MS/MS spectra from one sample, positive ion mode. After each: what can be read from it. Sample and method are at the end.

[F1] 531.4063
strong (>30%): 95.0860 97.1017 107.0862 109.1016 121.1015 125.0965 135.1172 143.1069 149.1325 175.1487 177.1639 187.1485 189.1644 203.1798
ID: Low-mass fragments fit 143.1069 C8H15O2+, 125.0965 C8H13O+, 109.1016 C8H13+, 107.0862 C8H11+, 97.1017 C7H13+, 95.0860 C7H11+. Elutes at 5.0 min.

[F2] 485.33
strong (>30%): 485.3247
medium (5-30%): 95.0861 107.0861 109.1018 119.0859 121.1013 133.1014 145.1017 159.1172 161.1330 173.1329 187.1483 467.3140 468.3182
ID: Low-mass fragments fit 119.0859 C9H11+, 109.1018 C8H13+, 107.0861 C8H11+, 95.0861 C7H11+. Elutes at 4.9 min.

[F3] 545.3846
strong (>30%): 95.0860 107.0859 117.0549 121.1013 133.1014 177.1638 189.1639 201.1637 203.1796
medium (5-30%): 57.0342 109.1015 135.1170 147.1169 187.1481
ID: Low-mass fragments fit 117.0549 C5H9O3+, 109.1015 C8H13+, 107.0859 C8H11+, 95.0860 C7H11+, 57.0342 C3H5O+. Elutes at 4.8 min.

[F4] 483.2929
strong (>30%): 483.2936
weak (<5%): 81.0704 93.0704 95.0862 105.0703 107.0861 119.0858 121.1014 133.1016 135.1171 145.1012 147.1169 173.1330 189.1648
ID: Low-mass fragments fit 119.0858 C9H11+, 107.0861 C8H11+, 105.0703 C8H9+, 95.0862 C7H11+, 93.0704 C7H9+, 81.0704 C6H9+. Elutes at 4.9 min.

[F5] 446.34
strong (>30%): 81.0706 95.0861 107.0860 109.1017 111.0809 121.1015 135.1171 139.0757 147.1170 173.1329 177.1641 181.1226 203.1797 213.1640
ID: Low-mass fragments fit 111.0809 C7H11O+, 109.1017 C8H13+, 107.0860 C8H11+, 95.0861 C7H11+, 81.0706 C6H9+. Elutes at 4.9 min.

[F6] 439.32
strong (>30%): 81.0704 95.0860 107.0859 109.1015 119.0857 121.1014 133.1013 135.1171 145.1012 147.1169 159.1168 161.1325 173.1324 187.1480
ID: Low-mass fragments fit 119.0857 C9H11+, 109.1015 C8H13+, 107.0859 C8H11+, 95.0860 C7H11+, 81.0704 C6H9+. Elutes at 4.9 min.

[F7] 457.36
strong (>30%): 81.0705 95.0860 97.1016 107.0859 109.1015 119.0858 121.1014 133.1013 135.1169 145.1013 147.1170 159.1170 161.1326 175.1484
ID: Low-mass fragments fit 119.0858 C9H11+, 109.1015 C8H13+, 107.0859 C8H11+, 97.1016 C7H13+, 95.0860 C7H11+, 81.0705 C6H9+. Elutes at 4.9 min.

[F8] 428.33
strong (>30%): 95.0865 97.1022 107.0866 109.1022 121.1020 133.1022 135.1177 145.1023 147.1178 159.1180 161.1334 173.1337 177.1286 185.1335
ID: No confident match or formula. Elutes at 4.8 min.

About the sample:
Source: Euphorbiaceae
Mass spectrometer: Q-Exactive Plus
Preparation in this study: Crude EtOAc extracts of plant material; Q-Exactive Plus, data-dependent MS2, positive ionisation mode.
Method: Q-Exactive Plus, ddMS2, positive mode
Setting: New Caledonia
Extract: ethyl acetate
Material: plant crude extract
Dataset: New Caledonian Euphorbiaceae part1
Tags: euphorbiaceae, new-caledonia
